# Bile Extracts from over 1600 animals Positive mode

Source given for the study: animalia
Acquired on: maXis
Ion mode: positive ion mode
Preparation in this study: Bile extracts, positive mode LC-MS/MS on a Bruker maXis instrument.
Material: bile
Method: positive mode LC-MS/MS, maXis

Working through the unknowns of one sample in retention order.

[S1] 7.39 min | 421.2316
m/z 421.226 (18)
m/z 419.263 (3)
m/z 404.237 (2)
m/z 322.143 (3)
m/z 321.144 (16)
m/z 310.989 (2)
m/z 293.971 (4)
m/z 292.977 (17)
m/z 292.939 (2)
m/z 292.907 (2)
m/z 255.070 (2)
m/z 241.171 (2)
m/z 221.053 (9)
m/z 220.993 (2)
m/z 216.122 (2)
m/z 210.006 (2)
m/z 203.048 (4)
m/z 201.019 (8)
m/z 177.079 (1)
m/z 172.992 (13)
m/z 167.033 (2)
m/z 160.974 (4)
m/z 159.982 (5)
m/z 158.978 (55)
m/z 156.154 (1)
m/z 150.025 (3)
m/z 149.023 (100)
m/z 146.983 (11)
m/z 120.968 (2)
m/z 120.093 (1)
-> Ion formula C18H39NaO7P+; adduct and structure open. A better scan would help confirm this.

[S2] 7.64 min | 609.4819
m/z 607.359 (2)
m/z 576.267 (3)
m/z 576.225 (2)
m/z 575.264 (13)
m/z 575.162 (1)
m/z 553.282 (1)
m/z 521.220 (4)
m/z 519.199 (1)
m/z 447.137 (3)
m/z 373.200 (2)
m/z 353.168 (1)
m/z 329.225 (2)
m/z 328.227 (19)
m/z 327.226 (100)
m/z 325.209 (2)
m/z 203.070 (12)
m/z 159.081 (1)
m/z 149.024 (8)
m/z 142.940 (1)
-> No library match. Candidate ion formulas, none certain: C33H70O7P+ (57% of fragment height); C35H65N2O6+ (57% of fragment height).

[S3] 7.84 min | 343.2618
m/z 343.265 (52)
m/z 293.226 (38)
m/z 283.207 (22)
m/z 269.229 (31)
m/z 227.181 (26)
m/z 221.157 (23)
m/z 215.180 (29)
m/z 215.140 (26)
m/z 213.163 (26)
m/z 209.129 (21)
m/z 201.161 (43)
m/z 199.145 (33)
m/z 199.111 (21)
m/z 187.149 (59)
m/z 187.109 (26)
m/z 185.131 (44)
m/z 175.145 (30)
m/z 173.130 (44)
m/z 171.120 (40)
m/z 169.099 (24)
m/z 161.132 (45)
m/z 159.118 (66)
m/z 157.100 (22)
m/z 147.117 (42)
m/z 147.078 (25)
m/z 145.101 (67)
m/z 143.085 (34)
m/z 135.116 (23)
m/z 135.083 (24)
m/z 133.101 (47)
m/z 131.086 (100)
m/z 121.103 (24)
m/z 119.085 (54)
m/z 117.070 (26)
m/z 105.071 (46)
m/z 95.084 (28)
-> A weak lead: FA 22:6 methyl ester, C23H34O2, [M+H]+.
Peak formulas, by exact mass: 95.084 = C7H11+; 105.071 = C8H9+; 117.070 = C9H9+; 119.085 = C9H11+; 131.086 = C10H11+; 133.101 = C10H13+; 135.116 = C10H15+; 143.085 = C11H11+; 145.101 = C11H13+; 147.117 = C11H15+; 157.100 = C12H13+; 159.118 = C12H15+; 161.132 = C12H17+; 185.131 = C14H17+; 187.149 = C14H19+; 199.111 = C14H15O+; 213.163 = C16H21+; 215.180 = C16H23+; 227.181 = C17H23+; 269.229 = C20H29+ (loss of C3H6O2); 283.207 = C20H27O+ (loss of C3H8O); 293.226 = C22H29+ (loss of CH6O2); 343.265 = precursor

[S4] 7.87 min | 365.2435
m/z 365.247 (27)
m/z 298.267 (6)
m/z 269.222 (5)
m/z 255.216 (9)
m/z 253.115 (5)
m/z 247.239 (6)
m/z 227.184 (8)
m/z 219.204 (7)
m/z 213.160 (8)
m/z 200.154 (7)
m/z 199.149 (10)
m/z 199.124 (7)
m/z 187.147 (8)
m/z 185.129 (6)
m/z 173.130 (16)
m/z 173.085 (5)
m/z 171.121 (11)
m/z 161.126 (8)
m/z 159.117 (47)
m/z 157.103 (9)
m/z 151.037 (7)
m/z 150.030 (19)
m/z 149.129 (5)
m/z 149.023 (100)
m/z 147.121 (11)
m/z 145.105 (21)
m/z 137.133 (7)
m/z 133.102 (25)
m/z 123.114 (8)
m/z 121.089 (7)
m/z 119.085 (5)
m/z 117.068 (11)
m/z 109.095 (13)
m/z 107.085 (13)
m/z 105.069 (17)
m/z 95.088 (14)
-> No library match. Formula: undetermined. Small ions: 159.117 C12H15+, 137.133 C10H17+, 133.102 C10H13+.

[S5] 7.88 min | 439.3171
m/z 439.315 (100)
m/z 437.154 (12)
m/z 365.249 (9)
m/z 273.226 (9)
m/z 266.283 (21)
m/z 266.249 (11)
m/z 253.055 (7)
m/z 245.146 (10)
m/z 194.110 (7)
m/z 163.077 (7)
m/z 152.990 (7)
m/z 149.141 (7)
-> Ion formula C27H44NaO3+; adduct and structure open. Another ion of the same compound would help confirm this.

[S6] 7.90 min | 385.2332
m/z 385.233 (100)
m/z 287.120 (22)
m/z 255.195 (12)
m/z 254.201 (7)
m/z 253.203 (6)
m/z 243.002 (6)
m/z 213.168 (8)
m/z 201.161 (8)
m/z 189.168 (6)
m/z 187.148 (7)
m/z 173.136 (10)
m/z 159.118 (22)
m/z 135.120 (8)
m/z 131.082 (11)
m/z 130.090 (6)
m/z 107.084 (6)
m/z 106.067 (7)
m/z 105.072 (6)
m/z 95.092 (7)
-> Ion formula C22H34NaO4+; adduct and structure open. Another ion of the same compound would help confirm this.

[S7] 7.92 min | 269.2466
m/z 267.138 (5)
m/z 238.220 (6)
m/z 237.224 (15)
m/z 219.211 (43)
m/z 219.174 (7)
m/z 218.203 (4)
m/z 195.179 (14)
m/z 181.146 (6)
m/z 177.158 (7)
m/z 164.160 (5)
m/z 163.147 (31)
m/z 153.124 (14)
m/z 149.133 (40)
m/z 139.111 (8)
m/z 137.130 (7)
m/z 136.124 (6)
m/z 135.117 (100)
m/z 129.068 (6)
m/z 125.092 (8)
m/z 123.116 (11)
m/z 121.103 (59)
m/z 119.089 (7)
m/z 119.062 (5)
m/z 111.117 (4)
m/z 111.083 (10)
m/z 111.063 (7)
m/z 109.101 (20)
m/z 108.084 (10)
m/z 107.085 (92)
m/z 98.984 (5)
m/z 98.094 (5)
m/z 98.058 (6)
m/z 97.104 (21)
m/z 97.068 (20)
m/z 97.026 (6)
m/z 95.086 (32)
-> Ion formula C17H33O2+; adduct and structure open. A better scan would help confirm this.
Peak formulas, by exact mass: 95.086 = C7H11+; 107.085 = C8H11+; 109.101 = C8H13+; 111.117 = C8H15+; 123.116 = C9H15+; 135.117 = C10H15+; 139.111 = C9H15O+; 219.211 = C16H27+ (loss of CH6O2)

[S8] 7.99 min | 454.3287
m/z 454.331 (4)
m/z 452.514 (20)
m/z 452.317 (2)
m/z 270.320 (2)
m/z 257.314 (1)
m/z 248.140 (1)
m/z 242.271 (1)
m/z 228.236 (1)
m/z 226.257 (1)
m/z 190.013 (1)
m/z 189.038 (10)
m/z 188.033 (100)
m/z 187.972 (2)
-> [M+Na]+ of C27H45NO3; a weak lead is N-Stearoyl phenylalanine, CCCCCCCCCCCCCCCCCC(=O)NC(Cc1ccccc1)C(=O)O or something close to it. Likely class: Carboxylic acids and derivatives. Another ion of the same compound would help confirm this.
